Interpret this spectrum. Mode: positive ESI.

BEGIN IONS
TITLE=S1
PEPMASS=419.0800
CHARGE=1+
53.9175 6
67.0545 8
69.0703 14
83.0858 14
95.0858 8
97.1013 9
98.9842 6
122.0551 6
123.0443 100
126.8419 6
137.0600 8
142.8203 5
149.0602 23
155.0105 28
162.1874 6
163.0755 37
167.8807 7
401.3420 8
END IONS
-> Reads as inorganic or metal-containing ion. This scan alone may not settle the call. Confidence 0.78. RT = 8.0 min

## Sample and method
Sample origin: Mus musculus
MS platform: Q Exactive
Study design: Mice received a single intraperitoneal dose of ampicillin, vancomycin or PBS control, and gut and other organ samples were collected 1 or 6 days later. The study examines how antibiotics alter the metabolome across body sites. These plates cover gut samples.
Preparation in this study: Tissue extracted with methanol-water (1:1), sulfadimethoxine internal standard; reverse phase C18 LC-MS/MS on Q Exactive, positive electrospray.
Extract: methanol-water (1:1)
Method: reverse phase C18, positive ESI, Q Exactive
Data set: ABX 3D Mouse Plates 1-16
